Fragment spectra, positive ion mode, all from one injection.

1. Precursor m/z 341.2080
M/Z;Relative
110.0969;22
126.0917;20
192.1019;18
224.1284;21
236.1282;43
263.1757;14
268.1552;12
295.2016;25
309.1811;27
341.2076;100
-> Formula candidates: C17H29N2O5+ (91% of fragment height). The first would be C17H28N2O5 as [M+H]+. If C17H29N2O5+: peaks explained: 309.1811 C16H25N2O4+, 295.2016 C16H27N2O3+, 268.1552 C14H22NO4+, 263.1757 C15H23N2O2+, 236.1282 C13H18NO3+, 224.1284 C12H18NO3+, 192.1019 C11H14NO2+, 126.0917 C7H12NO+, 110.0969 C7H12N+. Eluted at 2.5 min.

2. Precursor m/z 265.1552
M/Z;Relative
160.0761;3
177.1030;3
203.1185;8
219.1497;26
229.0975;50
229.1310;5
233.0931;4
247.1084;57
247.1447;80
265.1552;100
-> The ion is C14H21N2O3+. This ion alone may not settle the call. Eluted at 2.5 min.

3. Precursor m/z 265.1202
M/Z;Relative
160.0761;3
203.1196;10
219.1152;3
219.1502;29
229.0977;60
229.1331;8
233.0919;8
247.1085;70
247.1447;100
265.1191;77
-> The ion is C13H17N2O4+. Eluted at 2.5 min.
Peaks: 265.1191 = precursor; 247.1085 = C13H15N2O3+ (H2O lost); 233.0919 = C12H13N2O3+ (CH4O lost); 229.0977 = C13H13N2O2+ (2 H2O lost); 203.1196 = C12H15N2O+ (CH2O3 lost)

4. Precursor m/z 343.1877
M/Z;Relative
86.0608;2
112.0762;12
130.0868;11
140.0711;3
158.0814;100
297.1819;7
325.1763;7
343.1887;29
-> Formula candidates: C16H27N2O6+ (96% of fragment height). The first would be C16H26N2O6 as [M+H]+. If C16H27N2O6+: fragment formulas: 325.1763 C16H25N2O5+, 297.1819 C15H25N2O4+, 158.0814 C7H12NO3+, 130.0868 C6H12NO2+, 112.0762 C6H10NO+. Eluted at 2.6 min.

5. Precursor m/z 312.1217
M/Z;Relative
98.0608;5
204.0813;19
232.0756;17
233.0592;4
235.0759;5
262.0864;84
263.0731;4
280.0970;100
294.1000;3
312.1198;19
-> Likely formula C18H17NO4 ([M+H]+, ion C18H18NO4+). This scan alone may not settle the call. Eluted at 2.6 min.
Peaks: 280.0970 = C17H14NO3+ (CH4O lost); 262.0864 = C17H12NO2+ (CH6O2 lost); 235.0759 = C16H11O2+ (C2H7NO2 lost); 232.0756 = C16H10NO+ (C2H8O3 lost); 204.0813 = C15H10N+; 98.0608 = C5H8NO+
Ranked candidates for C18H17NO4 [M+H]+: COC1c2ccccc2-c2c3c(cc4c2C1NCC4O)OCO3 0.32; something else 0.68

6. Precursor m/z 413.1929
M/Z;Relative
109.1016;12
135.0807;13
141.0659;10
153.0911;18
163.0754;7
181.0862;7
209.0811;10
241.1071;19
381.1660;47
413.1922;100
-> Formula candidates: C19H29N2O8+ (89% of fragment height). By mass alone: 141.0659 C6H9N2O2+, 109.1016 C8H13+. Eluted at 2.6 min.

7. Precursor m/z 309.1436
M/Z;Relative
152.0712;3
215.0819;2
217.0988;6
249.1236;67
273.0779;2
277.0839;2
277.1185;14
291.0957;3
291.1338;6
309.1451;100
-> Likely formula C15H20N2O5 ([M+H]+, ion C15H21N2O5+). Eluted at 2.7 min.
Peaks: 309.1451 = precursor; 291.1338 = C15H19N2O4+ (H2O lost); 277.1185 = C14H17N2O4+ (CH4O lost); 249.1236 = C13H17N2O3+ (C2H4O2 lost); 217.0988 = C12H13N2O2+ (C3H8O3 lost); 152.0712 = C8H10NO2+

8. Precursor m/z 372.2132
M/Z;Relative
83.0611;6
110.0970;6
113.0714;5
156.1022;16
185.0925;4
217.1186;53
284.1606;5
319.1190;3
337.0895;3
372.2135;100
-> Formula candidates: C17H30N3O6+ (68% of fragment height). By mass alone: 113.0714 C5H9N2O+, 110.0970 C7H12N+, 83.0611 C4H7N2+. Eluted at 2.7 min.

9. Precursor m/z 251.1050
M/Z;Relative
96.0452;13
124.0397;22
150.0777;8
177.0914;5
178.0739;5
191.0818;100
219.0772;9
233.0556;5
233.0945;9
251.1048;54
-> Likely formula C12H14N2O4 ([M+H]+, ion C12H15N2O4+). Eluted at 2.7 min.
Peaks: 251.1048 = precursor; 219.0772 = C11H11N2O3+ (CH4O lost); 191.0818 = C10H11N2O2+ (C2H4O2 lost); 177.0914 = C11H13O2+ (CH2N2O2 lost); 124.0397 = C6H6NO2+; 96.0452 = C5H6NO+

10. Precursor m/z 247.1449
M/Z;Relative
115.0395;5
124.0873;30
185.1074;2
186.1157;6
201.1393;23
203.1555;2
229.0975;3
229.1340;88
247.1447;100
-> Tentative composition C14H19N2O2+. This scan alone may not settle the call. Eluted at 2.8 min.
Peaks: 247.1447 = precursor; 229.1340 = C14H17N2O+ (H2O lost); 201.1393 = C13H17N2+ (CH2O2 lost)

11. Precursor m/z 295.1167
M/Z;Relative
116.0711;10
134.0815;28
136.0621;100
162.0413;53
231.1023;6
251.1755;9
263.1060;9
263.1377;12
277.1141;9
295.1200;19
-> The ion is C15H19O6+. This scan alone may not settle the call. Much of the strong signal is not assigned to this ion. Eluted at 2.8 min.

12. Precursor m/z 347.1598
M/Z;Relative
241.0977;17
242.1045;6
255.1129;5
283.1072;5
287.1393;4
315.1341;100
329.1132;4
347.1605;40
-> [M+H]+ of C18H22N2O5; a weak lead is COc1cc(-c2nc3c(n2O)C(=O)CC(C)(C)C3)cc(OC)c1OC or something close to it. Eluted at 2.8 min.
Peaks: 347.1605 = precursor; 315.1341 = C17H19N2O4+ (CH4O lost); 287.1393 = C16H19N2O3+ (C2H4O2 lost); 255.1129 = C15H15N2O2+ (C3H8O3 lost); 242.1045 = C11H16NO5+; 241.0977 = C14H13N2O2+

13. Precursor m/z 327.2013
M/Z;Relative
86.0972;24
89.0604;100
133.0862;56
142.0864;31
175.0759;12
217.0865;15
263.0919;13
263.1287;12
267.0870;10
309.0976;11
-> By mass alone: 89.0604 C4H9O2+, 86.0972 C5H12N+. Eluted at 2.8 min.

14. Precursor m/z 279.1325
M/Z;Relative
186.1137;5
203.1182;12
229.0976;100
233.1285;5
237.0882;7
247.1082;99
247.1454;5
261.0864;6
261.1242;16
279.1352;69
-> Tentative composition C14H19N2O4+. This scan alone may not settle the call. Eluted at 2.8 min.
Peaks: 279.1352 = precursor; 261.1242 = C14H17N2O3+ (H2O lost); 247.1082 = C13H15N2O3+ (CH4O lost); 237.0882 = C11H13N2O4+ (C3H6 lost); 233.1285 = C13H17N2O2+ (CH2O2 lost); 229.0976 = C13H13N2O2+ (CH6O2 lost); 203.1182 = C12H15N2O+ (C2H4O3 lost); 186.1137 = C9H16NO3+ (C5H3NO lost)

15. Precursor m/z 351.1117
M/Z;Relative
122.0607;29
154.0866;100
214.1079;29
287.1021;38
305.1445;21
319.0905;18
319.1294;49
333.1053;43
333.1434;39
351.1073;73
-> By mass alone: 122.0607 C7H8NO+. Eluted at 2.9 min.

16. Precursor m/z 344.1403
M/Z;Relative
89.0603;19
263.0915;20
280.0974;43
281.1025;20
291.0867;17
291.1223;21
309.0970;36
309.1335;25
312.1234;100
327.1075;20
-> By mass alone: 89.0603 C4H9O2+. Eluted at 2.9 min.

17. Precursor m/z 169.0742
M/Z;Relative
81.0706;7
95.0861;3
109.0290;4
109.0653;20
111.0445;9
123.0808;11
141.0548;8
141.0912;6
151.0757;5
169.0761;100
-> By mass alone: 123.0808 C8H11O+, 111.0445 C6H7O2+, 109.0653 C7H9O+, 109.0290 C6H5O2+, 95.0861 C7H11+. Eluted at 2.9 min.

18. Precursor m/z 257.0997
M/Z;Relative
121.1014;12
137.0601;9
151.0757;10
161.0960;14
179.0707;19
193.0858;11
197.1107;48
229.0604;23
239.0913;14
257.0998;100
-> Tentative composition C10H18NaO6+. This ion alone may not settle the call. Eluted at 2.9 min.

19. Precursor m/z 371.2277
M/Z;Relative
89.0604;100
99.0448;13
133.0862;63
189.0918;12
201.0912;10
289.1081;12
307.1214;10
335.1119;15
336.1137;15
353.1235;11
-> Tentative composition C16H35O9+. Eluted at 2.9 min.
Peaks: 201.0912 = C13H13O2+; 189.0918 = C12H13O2+; 133.0862 = C6H13O3+; 99.0448 = C5H7O2+; 89.0604 = C4H9O2+

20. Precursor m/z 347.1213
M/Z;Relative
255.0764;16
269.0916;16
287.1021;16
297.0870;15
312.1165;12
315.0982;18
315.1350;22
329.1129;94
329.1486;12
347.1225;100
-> Tentative composition C15H20N2NaO6+. This ion alone may not settle the call. Eluted at 3.0 min.
Peaks: 347.1225 = precursor; 329.1129 = C15H18N2NaO5+ (H2O lost); 287.1021 = C13H16N2NaO4+ (C2H4O2 lost); 269.0916 = C13H14N2NaO3+ (C2H6O3 lost); 255.0764 = C14H11N2O3+ (CH9NaO3 lost)

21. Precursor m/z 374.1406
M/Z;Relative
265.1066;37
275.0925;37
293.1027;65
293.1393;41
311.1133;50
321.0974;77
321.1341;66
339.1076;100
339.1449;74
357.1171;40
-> Reads as calcium adduct ion (CaC16H29NO4Cl+). Eluted at 3.0 min.

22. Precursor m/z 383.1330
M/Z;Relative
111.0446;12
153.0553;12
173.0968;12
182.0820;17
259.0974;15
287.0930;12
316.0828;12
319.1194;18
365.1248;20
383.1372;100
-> Tentative composition C18H23O9+. Eluted at 3.0 min.
Peaks: 383.1372 = precursor; 365.1248 = C18H21O8+ (H2O lost); 319.1194 = C17H19O6+ (CH2O2 + H2O lost); 287.0930 = C16H15O5+ (C2H8O4 lost); 259.0974 = C15H15O4+; 173.0968 = C12H13O+; 153.0553 = C8H9O3+; 111.0446 = C6H7O2+

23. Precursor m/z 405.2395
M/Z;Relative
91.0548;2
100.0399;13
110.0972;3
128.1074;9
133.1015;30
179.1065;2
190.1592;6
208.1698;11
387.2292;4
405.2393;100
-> Tentative composition C22H33N2O5+. Eluted at 3.0 min.
Peaks: 405.2393 = precursor; 387.2292 = C22H31N2O4+ (H2O lost); 208.1698 = C13H22NO+; 190.1592 = C13H20N+; 179.1065 = C11H15O2+; 133.1015 = C10H13+; 128.1074 = C7H14NO+; 110.0972 = C7H12N+; 100.0399 = C4H6NO2+; 91.0548 = C7H7+

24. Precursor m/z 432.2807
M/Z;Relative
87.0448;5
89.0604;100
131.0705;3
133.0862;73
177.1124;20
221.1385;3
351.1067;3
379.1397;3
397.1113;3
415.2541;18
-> Likely Nonaethylene glycol, OCCOCCOCCOCCOCCOCCOCCOCCOCCO (C18H38O10, [M+NH4]+). Class: Organooxygen compounds. Eluted at 3.0 min.
Peaks: 415.2541 = C18H39O10+ (NH3 lost); 177.1124 = C8H17O4+ (piece *CCOCCOCCOCCO); 133.0862 = C6H13O3+ (piece *CCOCCOCCO); 89.0604 = C4H9O2+ (piece *CCOCCO); 87.0448 = C4H7O2+
Ranked candidates for C18H38O10 [M+NH4]+: Nonaethylene glycol, OCCOCCOCCOCCOCCOCCOCCOCCOCCO 0.87; something else 0.13

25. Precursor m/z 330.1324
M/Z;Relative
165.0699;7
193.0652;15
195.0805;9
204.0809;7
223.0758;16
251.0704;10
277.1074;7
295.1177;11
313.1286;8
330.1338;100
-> Likely formula C18H19NO5 ([M+H]+, ion C18H20NO5+). Eluted at 3.0 min.
Peaks: 330.1338 = precursor; 277.1074 = C15H17O5+ (C3H3N lost); 251.0704 = C16H11O3+ (C2H9NO2 lost); 223.0758 = C15H11O2+; 204.0809 = C15H10N+; 195.0805 = C14H11O+; 193.0652 = C14H9O+; 165.0699 = C13H9+
Ranked candidates for C18H19NO5 [M+H]+: COC1C=CC23c4cc5c(cc4C(=O)CC2(O)CNC3C1)OCO5 0.14; something else 0.86

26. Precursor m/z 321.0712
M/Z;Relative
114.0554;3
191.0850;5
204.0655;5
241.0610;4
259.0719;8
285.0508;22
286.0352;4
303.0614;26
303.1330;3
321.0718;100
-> Formula candidates: C14H13N2O7+ (76% of fragment height); C15H14FN2O3S+ (79% of fragment height). The first would be C14H12N2O7 as [M+H]+. If C14H13N2O7+: assigned ions: 303.0614 C14H11N2O6+, 286.0352 C14H8NO6+, 285.0508 C14H9N2O5+, 259.0719 C13H11N2O4+, 241.0610 C13H9N2O3+, 204.0655 C11H10NO3+, 114.0554 C5H8NO2+. Neutral losses: H2O to 303.0614, H2O + NH3 to 286.0352, 2 H2O to 285.0508. Eluted at 3.1 min.

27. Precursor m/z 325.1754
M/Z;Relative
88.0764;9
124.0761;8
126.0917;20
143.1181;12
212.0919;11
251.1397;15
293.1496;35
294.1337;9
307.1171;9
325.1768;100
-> Tentative composition C16H25N2O5+. This ion alone may not settle the call. Eluted at 3.1 min.
Peaks: 325.1768 = precursor; 294.1337 = C15H20NO5+ (CH5N lost); 293.1496 = C15H21N2O4+ (CH4O lost); 251.1397 = C13H19N2O3+ (C3H6O2 lost); 212.0919 = C10H14NO4+; 143.1181 = C7H15N2O+; 126.0917 = C7H12NO+; 124.0761 = C7H10NO+; 88.0764 = C4H10NO+

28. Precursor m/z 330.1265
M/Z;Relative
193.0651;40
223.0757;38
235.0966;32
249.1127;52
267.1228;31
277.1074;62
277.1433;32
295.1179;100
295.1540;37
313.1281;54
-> Reads as calcium adduct ion (CaC13H26N2O3S+). Eluted at 3.1 min.

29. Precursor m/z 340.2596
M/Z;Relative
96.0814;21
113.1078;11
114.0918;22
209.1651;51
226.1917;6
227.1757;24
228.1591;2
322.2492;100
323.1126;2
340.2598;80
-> Likely O=C1CCCCCNC(=O)CCCCCNC(=O)CCCCCN1 (C18H33N3O3, [M+H]+). Eluted at 3.1 min.
Peaks: 340.2598 = precursor; 322.2492 = C18H32N3O2+ (H2O lost); 227.1757 = C12H23N2O2+; 226.1917 = C12H24N3O+; 209.1651 = C12H21N2O+; 114.0918 = C6H12NO+; 113.1078 = C6H13N2+; 96.0814 = C6H10N+
Ranked candidates for C18H33N3O3 [M+H]+: O=C1CCCCCNC(=O)CCCCCNC(=O)CCCCCN1 0.75; something else 0.25

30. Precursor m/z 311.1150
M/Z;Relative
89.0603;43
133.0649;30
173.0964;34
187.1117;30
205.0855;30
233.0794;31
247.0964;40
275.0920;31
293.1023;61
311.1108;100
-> By mass alone: 89.0603 C4H9O2+. Eluted at 3.1 min.

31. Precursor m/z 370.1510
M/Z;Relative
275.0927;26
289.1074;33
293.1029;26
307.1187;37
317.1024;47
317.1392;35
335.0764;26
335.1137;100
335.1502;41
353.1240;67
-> Likely formula C17H20O8 ([M+NH4]+, ion C17H24NO8+). Eluted at 3.1 min.
Peaks: 353.1240 = C17H21O8+ (NH3 lost); 335.1137 = C17H19O7+ (H2O + NH3 lost); 317.1024 = C17H17O6+ (2 H2O + NH3 lost); 307.1187 = C16H19O6+ (CH5NO2 lost); 293.1029 = C15H17O6+ (C2H7NO2 lost); 289.1074 = C16H17O5+ (CH7NO3 lost); 275.0927 = C15H15O5+ (C2H9NO3 lost)

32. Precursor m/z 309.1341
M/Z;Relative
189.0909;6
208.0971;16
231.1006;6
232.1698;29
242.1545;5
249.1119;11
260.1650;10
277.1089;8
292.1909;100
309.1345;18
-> Tentative composition C16H21O6+. Much of the strong signal is not assigned to this ion. Eluted at 3.1 min.

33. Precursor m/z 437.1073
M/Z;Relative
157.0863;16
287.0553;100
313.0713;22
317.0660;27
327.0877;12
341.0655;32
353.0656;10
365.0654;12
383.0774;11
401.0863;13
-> [M+H]+ of C20H20O11; a weak lead is Homomangiferin, COc1cc2oc3cc(O)c(O)cc3c(=O)c2c(O)c1C1OC(CO)C(O)C(O)C1O or something close to it. Eluted at 3.1 min.
Peaks: 383.0774 = C20H15O8+ (3 H2O lost); 365.0654 = C20H13O7+ (H8O4 lost); 353.0656 = C19H13O7+ (CH8O4 lost); 341.0655 = C18H13O7+ (C2H8O4 lost); 327.0877 = C18H15O6+; 317.0660 = C16H13O7+; 313.0713 = C17H13O6+; 287.0553 = C15H11O6+; 157.0863 = C8H13O3+
Ranked candidates for C20H20O11 [M+H]+: Irisxanthone, COc1c(O)ccc2c(=O)c3c(O)c(C4OC(CO)C(O)C(O)C4O)c(O)cc3oc12 0.20; 7-O-Methylmangiferin, COc1cc2c(=O)c3c(O)c(C4OC(CO)C(O)C(O)C4O)c(O)cc3oc2cc1O 0.09; Homomangiferin, COc1cc2oc3cc(O)c(O)cc3c(=O)c2c(O)c1C1OC(CO)C(O)C(O)C1O 0.04; something else 0.67

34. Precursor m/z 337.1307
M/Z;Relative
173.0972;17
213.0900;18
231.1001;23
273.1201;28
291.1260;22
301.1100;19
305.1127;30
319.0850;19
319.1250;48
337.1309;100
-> Neutral losses: 2 H2O to 301.1100, CH2O2 to 291.1260. Eluted at 3.1 min.

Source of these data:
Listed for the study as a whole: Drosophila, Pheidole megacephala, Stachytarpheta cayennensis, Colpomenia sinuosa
Acquired on: Q Exactive
Preparation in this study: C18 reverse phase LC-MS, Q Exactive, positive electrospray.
Latitude and longitude as deposited: 21.63 N, 158.05 W
Material: seawater dissolved organic matter
Extract: methanol (100%)
Method: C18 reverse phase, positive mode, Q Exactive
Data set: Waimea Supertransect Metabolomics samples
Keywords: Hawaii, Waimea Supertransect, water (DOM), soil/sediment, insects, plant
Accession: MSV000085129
